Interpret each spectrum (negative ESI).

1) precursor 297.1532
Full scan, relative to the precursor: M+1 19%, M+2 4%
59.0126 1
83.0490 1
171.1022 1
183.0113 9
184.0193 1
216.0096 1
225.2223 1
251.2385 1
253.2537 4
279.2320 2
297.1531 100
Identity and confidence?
The ion is C16H25O3S-. A better scan would help confirm this. Retention time: 89 s. CE 35.

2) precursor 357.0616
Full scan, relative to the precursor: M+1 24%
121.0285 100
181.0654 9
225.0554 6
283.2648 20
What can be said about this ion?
Tentative formulas, best first: C12H14N4O7P- (score 0.71, explains 78%). If right, neutral C12H15N4O7P, [M-H]-. Retention time: 158 s. CE 35.

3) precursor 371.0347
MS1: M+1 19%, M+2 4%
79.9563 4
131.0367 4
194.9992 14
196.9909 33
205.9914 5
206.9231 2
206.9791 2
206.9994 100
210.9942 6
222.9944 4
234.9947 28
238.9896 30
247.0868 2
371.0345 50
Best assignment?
Likely formula C17H12N2O6S ([M-H]-, ion C17H11N2O6S-). Retention time: 248 s. CE 35.

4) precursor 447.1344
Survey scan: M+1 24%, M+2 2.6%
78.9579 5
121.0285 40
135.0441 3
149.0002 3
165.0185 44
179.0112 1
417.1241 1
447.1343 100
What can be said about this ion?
Tentative formulas, best first: C20H23N4O6S- (score 0.09, explains 85%). Retention time: 114 s. CE 35.

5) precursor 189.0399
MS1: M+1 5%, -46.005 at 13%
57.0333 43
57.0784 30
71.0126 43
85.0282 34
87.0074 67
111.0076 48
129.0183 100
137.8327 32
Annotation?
Ion formula probably C7H9O6-. Retention time: 314 s. CE 35.

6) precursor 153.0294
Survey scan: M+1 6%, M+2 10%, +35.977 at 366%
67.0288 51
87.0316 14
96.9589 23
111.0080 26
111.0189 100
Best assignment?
Reads as magnesium adduct ion (MgC6H6N2Na-). Estimated probability 0.51. Retention time: 232 s. CE 35.

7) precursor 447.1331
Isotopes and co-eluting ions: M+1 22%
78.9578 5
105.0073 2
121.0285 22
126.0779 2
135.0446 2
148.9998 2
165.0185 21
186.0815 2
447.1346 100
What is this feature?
Tentative formulas, best first: C23H19N4O6- (score 0.09, explains 81%). Retention time: 174 s. CE 35.

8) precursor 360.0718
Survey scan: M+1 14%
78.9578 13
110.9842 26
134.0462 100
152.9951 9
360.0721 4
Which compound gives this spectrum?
Likely COP(=O)(O)OCC1OC(n2cnc3c(N)ncnc32)C(O)C1O (C11H16N5O7P, [M-H]-). Likely class: Purine nucleotides. Estimated probability 0.72. Retention time: 273 s. CE 35.
Chance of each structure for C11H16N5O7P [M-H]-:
- COP(=O)(O)OCC1OC(n2cnc3c(N)ncnc32)C(O)C1O: 72%
- COP(=O)(O)OC1C(CO)OC(n2cnc3c(N)ncnc32)C1O: 3%
- not listed: 25%
Peak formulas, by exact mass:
- 134.0462 = C4H8NO4-
- 360.0721 = precursor

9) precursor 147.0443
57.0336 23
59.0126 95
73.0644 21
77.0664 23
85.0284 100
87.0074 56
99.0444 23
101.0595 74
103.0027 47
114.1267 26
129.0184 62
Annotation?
Ion formula probably C3H8N4OP-. May be an in-source fragment. The spectrum may be mixed. Retention time: 254 s. CE 35.

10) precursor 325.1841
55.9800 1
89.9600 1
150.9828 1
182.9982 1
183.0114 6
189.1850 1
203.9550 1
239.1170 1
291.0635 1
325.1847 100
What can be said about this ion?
The ion is C18H29O3S-. A better scan would help confirm this. Retention time: 174 s. CE 35.

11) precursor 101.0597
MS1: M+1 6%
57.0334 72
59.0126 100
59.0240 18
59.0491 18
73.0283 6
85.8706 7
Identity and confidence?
Precursor loses C2H2O to 59.0491, C3H6 to 59.0126. Retention time: 336 s. CE 35.

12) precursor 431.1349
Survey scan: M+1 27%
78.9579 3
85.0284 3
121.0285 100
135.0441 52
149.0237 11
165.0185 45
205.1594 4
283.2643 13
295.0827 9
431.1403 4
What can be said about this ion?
Tentative formulas, best first: C16H24N4O8P- (score 0.10, explains 88%). Retention time: 117 s. CE 35.

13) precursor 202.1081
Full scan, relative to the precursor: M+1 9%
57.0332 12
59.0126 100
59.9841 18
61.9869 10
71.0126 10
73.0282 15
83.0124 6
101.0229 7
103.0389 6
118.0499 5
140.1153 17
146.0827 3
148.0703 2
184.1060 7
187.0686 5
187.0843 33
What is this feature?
Likely formula C9H17NO4 ([M-H]-, ion C9H16NO4-). Retention time: 292 s. CE 35.

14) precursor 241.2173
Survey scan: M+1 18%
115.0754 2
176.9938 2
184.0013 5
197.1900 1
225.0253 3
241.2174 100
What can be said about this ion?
The ion is C15H29O2-. A better scan would help confirm this. Retention time: 92 s. CE 35.

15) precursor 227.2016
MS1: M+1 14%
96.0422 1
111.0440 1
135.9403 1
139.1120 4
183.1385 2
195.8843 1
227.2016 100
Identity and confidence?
Ion formula probably C14H27O2-. A better scan would help confirm this. Retention time: 229 s. CE 35.

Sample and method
Species: Mus musculus
Acquired on: Thermo Q Exactive Orbitrap
Material: fetal heart
Treatment: 13C-glucose infusion of dam for 3 hours
Genotype: Akita diabetic dam
Time: embryonic day 10
Health: diabetic pregnancy (hyperglycemic)
This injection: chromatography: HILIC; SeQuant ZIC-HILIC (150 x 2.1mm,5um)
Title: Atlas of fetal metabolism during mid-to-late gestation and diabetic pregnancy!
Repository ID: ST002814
